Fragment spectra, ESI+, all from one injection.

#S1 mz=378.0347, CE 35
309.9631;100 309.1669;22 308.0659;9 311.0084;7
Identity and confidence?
Reads as inorganic or metal-containing ion. This scan alone may not settle the call. Confidence 0.78. tR 2612 s.

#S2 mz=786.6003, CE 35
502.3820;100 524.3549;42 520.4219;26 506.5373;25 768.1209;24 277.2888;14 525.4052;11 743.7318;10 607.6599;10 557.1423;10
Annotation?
Ion formula probably C44H85NO8P+. Confidence 0.61. tR 2579 s.
Fragment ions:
277.2888: C20H37+
525.4052: C31H58O4P+

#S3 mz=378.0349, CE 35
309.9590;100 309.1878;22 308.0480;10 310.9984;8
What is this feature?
Reads as inorganic or metal-containing ion. This scan alone may not settle the call. Confidence 0.78. tR 2599 s.

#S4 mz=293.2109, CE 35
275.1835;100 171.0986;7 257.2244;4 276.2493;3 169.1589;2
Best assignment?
Ion formula probably C18H29O3+. This scan alone may not settle the call. Much of the strong signal is not assigned to this ion. tR 2616 s.

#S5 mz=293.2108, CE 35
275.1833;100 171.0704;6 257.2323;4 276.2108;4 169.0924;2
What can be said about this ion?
Ion formula probably C18H29O3+. This scan alone may not settle the call. Much of the strong signal is not assigned to this ion. tR 2608 s.

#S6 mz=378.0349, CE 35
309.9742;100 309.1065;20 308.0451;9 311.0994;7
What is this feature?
Reads as inorganic or metal-containing ion. This scan alone may not settle the call. Confidence 0.78. tR 2586 s.

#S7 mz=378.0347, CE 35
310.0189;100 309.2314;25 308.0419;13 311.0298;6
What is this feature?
Reads as inorganic or metal-containing ion. This scan alone may not settle the call. Confidence 0.78. tR 2597 s.

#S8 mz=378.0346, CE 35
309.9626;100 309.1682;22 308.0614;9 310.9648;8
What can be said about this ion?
Reads as inorganic or metal-containing ion. This scan alone may not settle the call. Confidence 0.78. tR 2588 s.

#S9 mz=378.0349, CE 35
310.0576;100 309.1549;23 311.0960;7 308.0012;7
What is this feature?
Reads as inorganic or metal-containing ion. This scan alone may not settle the call. Confidence 0.78. tR 2592 s.

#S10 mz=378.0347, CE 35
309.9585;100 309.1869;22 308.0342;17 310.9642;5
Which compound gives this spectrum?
Reads as inorganic or metal-containing ion. This scan alone may not settle the call. Confidence 0.78. tR 2614 s.

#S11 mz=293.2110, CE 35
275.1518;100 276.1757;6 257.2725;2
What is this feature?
Ion formula probably C18H29O3+. This scan alone may not settle the call. Much of the strong signal is not assigned to this ion. tR 2622 s.

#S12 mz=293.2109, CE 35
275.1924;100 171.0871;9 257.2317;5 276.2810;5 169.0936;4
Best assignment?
Ion formula probably C18H29O3+. This scan alone may not settle the call. Much of the strong signal is not assigned to this ion. tR 2614 s.

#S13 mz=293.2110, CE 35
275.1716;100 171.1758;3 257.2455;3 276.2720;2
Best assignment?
Ion formula probably C18H29O3+. This scan alone may not settle the call. Much of the strong signal is not assigned to this ion. tR 2606 s.

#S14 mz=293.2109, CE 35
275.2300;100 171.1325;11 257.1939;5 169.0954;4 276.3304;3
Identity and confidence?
Ion formula probably C18H29O3+. This scan alone may not settle the call. Much of the strong signal is not assigned to this ion. tR 2612 s.

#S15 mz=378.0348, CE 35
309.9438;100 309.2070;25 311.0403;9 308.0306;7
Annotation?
Reads as inorganic or metal-containing ion. This scan alone may not settle the call. Confidence 0.78. tR 2590 s.

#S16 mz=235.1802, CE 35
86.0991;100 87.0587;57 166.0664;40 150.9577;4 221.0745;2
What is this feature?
Ion formula probably C14H23N2O+. Much of the strong signal is not assigned to this ion. tR 2589 s.

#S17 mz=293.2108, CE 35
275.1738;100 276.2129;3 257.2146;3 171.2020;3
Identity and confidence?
Ion formula probably C18H29O3+. This scan alone may not settle the call. Much of the strong signal is not assigned to this ion. tR 2620 s.

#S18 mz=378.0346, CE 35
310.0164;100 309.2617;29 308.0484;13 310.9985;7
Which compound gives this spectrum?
Reads as inorganic or metal-containing ion. This scan alone may not settle the call. Confidence 0.78. tR 2605 s.

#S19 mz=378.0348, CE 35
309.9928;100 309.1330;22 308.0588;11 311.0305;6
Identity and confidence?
Reads as inorganic or metal-containing ion. This scan alone may not settle the call. Confidence 0.78. tR 2580 s.

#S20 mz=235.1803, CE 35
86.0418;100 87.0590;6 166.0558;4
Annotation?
Ion formula probably C14H23N2O+. Much of the strong signal is not assigned to this ion. tR 2598 s.

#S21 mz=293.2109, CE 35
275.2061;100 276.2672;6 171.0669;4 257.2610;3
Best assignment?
Ion formula probably C18H29O3+. This scan alone may not settle the call. Much of the strong signal is not assigned to this ion. tR 2618 s.

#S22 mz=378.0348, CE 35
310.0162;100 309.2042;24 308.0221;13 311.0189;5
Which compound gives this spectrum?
Reads as inorganic or metal-containing ion. This scan alone may not settle the call. Confidence 0.78. tR 2606 s.

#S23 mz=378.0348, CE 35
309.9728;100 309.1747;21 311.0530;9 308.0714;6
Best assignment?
Reads as inorganic or metal-containing ion. This scan alone may not settle the call. Confidence 0.78. tR 2616 s.

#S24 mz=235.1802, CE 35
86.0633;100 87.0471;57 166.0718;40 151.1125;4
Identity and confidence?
Ion formula probably C14H23N2O+. Much of the strong signal is not assigned to this ion. tR 2605 s.

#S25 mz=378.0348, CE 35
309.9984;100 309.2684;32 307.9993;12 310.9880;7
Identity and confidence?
Reads as inorganic or metal-containing ion. This scan alone may not settle the call. Confidence 0.78. tR 2584 s.

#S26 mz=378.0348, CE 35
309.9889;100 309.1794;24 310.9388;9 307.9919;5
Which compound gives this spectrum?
Reads as inorganic or metal-containing ion. This scan alone may not settle the call. Confidence 0.78. tR 2594 s.

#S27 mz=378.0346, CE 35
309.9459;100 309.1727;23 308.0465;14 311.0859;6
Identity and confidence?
Reads as inorganic or metal-containing ion. This scan alone may not settle the call. Confidence 0.78. tR 2608 s.

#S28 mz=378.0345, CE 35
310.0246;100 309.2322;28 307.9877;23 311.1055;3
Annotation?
Reads as inorganic or metal-containing ion. This scan alone may not settle the call. Confidence 0.78. tR 2610 s.

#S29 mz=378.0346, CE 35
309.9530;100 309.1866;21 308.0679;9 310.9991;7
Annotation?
Reads as inorganic or metal-containing ion. This scan alone may not settle the call. Confidence 0.78. tR 2619 s.

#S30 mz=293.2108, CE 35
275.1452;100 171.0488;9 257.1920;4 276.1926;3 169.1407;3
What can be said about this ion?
Ion formula probably C18H29O3+. This scan alone may not settle the call. Much of the strong signal is not assigned to this ion. tR 2610 s.

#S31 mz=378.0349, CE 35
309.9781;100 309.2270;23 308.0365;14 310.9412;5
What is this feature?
Reads as inorganic or metal-containing ion. This scan alone may not settle the call. Confidence 0.78. tR 2621 s.

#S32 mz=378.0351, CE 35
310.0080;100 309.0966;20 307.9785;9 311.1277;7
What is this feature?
Reads as inorganic or metal-containing ion. This scan alone may not settle the call. Confidence 0.78. tR 2601 s.

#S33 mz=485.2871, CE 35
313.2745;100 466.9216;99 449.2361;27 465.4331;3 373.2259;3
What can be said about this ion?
A weak lead: LPG 16:0, C22H45O9P, [M+H]+. Much of the strong signal is not assigned to this ion. tR 2580 s.

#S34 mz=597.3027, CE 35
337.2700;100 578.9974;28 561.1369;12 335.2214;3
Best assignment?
Ion formula probably C27H50O12P+. tR 2588 s.

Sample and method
Listed for the study as a whole: Jatropha curcas, blank sample
Mass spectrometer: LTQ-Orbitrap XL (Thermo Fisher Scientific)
Sample: tissue: fruit; dev stage: stage 1 (female flower-buds); isolate: KDRI2022_SE15_JC0001; organism: Jatropha curcas
Title: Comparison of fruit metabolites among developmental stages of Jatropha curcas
